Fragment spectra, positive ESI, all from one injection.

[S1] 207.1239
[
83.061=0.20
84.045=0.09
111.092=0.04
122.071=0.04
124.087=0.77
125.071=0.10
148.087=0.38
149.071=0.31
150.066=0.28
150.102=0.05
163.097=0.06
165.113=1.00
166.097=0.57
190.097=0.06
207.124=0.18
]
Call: By mass alone: 163.097 C7H15O4+, 125.071 C6H9N2O+, 124.087 C6H10N3+, 84.045 C4H6NO+, 83.061 C4H7N2+. Retention time: 20.4 min.

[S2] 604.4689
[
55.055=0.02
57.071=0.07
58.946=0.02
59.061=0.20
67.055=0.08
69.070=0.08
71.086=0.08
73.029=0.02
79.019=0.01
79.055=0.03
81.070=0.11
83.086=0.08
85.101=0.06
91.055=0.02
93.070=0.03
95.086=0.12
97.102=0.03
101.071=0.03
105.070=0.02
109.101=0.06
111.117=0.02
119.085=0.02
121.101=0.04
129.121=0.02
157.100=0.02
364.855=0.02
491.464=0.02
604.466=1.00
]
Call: By mass alone: 121.101 C9H13+, 111.117 C8H15+, 105.070 C8H9+, 101.071 C4H9N2O+, 97.102 C7H13+, 95.086 C7H11+, 93.070 C7H9+, 91.055 C7H7+, 85.101 C6H13+, 83.086 C6H11+, 81.070 C6H9+, 79.055 C6H7+, 73.029 C3H5O2+, 71.086 C5H11+, 69.070 C5H9+, 67.055 C5H7+, 59.061 C2H7N2+, 57.071 C4H9+, 55.055 C4H7+. Retention time: 20.4 min.

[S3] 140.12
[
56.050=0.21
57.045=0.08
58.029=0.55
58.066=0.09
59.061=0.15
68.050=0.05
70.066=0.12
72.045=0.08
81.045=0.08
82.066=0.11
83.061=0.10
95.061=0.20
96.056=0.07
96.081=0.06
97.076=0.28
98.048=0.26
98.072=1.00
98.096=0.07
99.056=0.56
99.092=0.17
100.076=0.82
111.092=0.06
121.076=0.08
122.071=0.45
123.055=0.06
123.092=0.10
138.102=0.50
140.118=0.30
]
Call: By mass alone: 123.092 C7H11N2+, 111.092 C6H11N2+, 99.092 C5H11N2+, 98.096 C6H12N+, 98.072 C4H8N3+, 97.076 C5H9N2+, 96.081 C6H10N+, 96.056 C4H6N3+, 95.061 C5H7N2+, 83.061 C4H7N2+, 82.066 C5H8N+, 81.045 C4H5N2+, 70.066 C4H8N+, 68.050 C4H6N+, 59.061 C2H7N2+. Retention time: 20.5 min.

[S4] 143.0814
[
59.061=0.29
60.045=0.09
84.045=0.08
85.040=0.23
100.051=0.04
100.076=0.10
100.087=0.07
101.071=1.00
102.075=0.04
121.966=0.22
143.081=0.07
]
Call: By mass alone: 101.071 C4H9N2O+, 100.076 C5H10NO+, 85.040 C3H5N2O+, 84.045 C4H6NO+, 60.045 C2H6NO+, 59.061 C2H7N2+. Retention time: 20.5 min.

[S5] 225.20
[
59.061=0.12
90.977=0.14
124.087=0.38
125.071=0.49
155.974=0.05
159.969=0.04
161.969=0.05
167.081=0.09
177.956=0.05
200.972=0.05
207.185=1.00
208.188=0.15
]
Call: Unknown. Retention time: 20.4 min.

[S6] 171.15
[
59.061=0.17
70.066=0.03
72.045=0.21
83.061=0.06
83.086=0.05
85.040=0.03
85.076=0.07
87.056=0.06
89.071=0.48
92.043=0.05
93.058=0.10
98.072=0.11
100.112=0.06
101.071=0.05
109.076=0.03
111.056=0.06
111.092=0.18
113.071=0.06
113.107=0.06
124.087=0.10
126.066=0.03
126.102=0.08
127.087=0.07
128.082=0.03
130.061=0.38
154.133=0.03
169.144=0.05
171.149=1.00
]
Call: By mass alone: 127.087 C6H11N2O+, 113.107 C6H13N2+, 113.071 C5H9N2O+, 111.092 C6H11N2+, 101.071 C4H9N2O+, 100.112 C6H14N+, 98.072 C4H8N3+, 89.071 C3H9N2O+, 87.056 C3H7N2O+, 85.076 C4H9N2+, 85.040 C3H5N2O+, 83.086 C6H11+, 83.061 C4H7N2+, 72.045 C3H6NO+, 70.066 C4H8N+, 59.061 C2H7N2+. Retention time: 20.5 min.

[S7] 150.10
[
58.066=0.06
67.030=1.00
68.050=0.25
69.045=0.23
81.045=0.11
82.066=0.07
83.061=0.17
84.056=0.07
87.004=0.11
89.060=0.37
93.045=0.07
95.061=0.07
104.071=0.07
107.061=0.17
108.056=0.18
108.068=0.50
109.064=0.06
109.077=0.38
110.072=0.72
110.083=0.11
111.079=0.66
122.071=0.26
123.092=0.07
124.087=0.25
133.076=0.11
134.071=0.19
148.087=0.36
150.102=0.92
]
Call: By mass alone: 104.071 C4H10NO2+, 89.060 C4H9O2+, 84.056 C3H6N3+, 83.061 C4H7N2+, 82.066 C5H8N+, 69.045 C3H5N2+, 68.050 C4H6N+. Commonly read as 89.060 (polyethylene glycol unit), though other structures fit. Retention time: 20.5 min.

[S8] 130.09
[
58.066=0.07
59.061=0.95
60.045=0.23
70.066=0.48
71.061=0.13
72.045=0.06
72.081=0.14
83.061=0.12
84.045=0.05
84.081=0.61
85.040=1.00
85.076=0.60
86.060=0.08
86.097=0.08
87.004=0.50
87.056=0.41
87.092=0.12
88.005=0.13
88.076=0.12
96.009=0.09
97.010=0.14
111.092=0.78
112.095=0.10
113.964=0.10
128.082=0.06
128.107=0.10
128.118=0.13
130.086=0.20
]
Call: No annotation. Retention time: 20.4 min.

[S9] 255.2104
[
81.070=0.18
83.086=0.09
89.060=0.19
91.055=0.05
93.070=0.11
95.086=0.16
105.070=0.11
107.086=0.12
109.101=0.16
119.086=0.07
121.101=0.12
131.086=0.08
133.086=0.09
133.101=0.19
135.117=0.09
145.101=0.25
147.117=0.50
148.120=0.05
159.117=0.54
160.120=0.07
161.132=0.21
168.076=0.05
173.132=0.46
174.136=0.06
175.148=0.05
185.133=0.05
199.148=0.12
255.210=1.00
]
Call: By mass alone: 133.101 C10H13+, 131.086 C10H11+, 121.101 C9H13+, 119.086 C9H11+, 109.101 C8H13+, 107.086 C8H11+, 105.070 C8H9+, 95.086 C7H11+, 93.070 C7H9+, 91.055 C7H7+, 83.086 C6H11+, 81.070 C6H9+. Retention time: 20.4 min.

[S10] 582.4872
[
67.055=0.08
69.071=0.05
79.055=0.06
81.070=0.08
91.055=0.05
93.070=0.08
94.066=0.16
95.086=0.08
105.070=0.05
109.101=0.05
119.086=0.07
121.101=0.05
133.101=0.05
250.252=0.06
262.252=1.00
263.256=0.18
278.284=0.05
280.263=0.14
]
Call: By mass alone: 119.086 C9H11+, 109.101 C8H13+, 105.070 C8H9+, 95.086 C7H11+, 94.066 C6H8N+, 93.070 C7H9+, 91.055 C7H7+, 81.070 C6H9+, 79.055 C6H7+, 67.055 C5H7+. Retention time: 20.5 min.

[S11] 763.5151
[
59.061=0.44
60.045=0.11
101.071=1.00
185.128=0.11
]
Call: By mass alone: 101.071 C4H9N2O+, 60.045 C2H6NO+, 59.061 C2H7N2+. Retention time: 20.4 min.

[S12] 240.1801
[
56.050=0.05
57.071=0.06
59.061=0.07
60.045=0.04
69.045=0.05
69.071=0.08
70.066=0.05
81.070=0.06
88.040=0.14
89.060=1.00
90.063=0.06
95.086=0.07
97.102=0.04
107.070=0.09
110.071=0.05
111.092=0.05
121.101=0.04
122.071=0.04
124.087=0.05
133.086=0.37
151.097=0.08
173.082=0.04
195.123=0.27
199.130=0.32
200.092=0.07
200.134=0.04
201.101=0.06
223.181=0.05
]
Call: By mass alone: 124.087 C6H10N3+, 111.092 C6H11N2+, 110.071 C5H8N3+, 107.070 C4H11O3+, 95.086 C7H11+, 81.070 C6H9+, 69.071 C5H9+, 59.061 C2H7N2+. Retention time: 20.5 min.

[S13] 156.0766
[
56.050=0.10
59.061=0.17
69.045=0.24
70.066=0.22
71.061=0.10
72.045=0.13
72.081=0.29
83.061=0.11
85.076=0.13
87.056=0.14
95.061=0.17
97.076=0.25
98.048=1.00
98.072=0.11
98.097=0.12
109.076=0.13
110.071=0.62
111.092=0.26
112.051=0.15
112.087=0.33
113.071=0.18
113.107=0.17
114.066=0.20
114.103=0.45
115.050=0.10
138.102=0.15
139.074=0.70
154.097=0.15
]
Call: By mass alone: 115.050 C4H7N2O2+, 114.066 C4H8N3O+, 113.071 C5H9N2O+, 112.087 C5H10N3+, 112.051 C4H6N3O+, 110.071 C5H8N3+, 109.076 C6H9N2+, 98.072 C4H8N3+, 97.076 C5H9N2+, 95.061 C5H7N2+, 87.056 C3H7N2O+, 85.076 C4H9N2+, 83.061 C4H7N2+, 72.081 C4H10N+, 72.045 C3H6NO+, 71.061 C3H7N2+, 70.066 C4H8N+, 69.045 C3H5N2+, 59.061 C2H7N2+. Commonly read as 110.071 (histidine immonium), 70.066 (proline immonium), though other structures fit. Retention time: 20.4 min.

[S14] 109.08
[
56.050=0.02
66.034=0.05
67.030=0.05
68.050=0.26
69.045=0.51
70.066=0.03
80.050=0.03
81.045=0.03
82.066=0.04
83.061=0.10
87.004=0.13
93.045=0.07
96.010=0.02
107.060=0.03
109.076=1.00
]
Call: Not annotated. Retention time: 20.5 min.

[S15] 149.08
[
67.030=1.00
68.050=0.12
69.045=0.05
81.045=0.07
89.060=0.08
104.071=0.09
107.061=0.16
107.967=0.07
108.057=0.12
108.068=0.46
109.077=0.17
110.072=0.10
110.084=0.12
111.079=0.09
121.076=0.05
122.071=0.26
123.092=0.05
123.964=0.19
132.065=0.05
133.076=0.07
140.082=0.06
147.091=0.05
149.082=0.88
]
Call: By mass alone: 110.072 C5H8N3+, 104.071 C4H10NO2+, 89.060 C4H9O2+, 81.045 C4H5N2+, 68.050 C4H6N+, 67.030 C3H3N2+. Retention time: 20.4 min.

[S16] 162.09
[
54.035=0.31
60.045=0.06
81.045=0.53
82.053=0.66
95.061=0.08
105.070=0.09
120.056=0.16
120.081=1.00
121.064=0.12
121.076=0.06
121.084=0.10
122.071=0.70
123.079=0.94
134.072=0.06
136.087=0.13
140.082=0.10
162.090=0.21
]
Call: By mass alone: 134.072 C7H8N3+, 122.071 C6H8N3+, 120.081 C8H10N+, 120.056 C6H6N3+, 105.070 C8H9+, 95.061 C5H7N2+. Commonly read as 120.081 (phenylalanine immonium), though other structures fit. Retention time: 20.5 min.

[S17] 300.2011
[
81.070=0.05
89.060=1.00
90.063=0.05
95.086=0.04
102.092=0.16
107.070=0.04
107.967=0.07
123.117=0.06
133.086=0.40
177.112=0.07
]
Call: By mass alone: 123.117 C9H15+, 102.092 C5H12NO+, 89.060 C4H9O2+. Commonly read as 89.060 (polyethylene glycol unit), though other structures fit. Retention time: 20.4 min.

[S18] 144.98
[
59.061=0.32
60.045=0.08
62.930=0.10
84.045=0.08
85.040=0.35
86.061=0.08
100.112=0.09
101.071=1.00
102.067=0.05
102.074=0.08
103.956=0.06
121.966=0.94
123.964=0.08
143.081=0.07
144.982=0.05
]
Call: No annotation. Retention time: 20.5 min.

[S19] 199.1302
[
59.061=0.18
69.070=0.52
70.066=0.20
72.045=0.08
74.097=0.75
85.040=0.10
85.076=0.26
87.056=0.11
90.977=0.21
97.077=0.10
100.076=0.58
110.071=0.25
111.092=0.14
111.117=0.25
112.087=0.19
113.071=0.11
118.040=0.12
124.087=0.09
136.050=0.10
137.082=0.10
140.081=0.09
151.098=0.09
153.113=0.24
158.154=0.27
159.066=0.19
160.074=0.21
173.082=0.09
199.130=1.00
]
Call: By mass alone: 137.082 C6H9N4+, 124.087 C6H10N3+, 112.087 C5H10N3+, 110.071 C5H8N3+. Commonly read as 110.071 (histidine immonium), though other structures fit. Retention time: 20.5 min.

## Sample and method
Sample origin: Nostoc punctiforme
MS platform: Q Exactive
Preparation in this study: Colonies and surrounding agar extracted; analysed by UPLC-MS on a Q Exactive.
Extract: colony and surrounding agar
Strain: ATCC 29133 (PCC 73102)
Medium: BG11 agar (with nitrogen)
Genotype: pks2 knockout
Data set: Nostoc punctiforme ATCC 29133
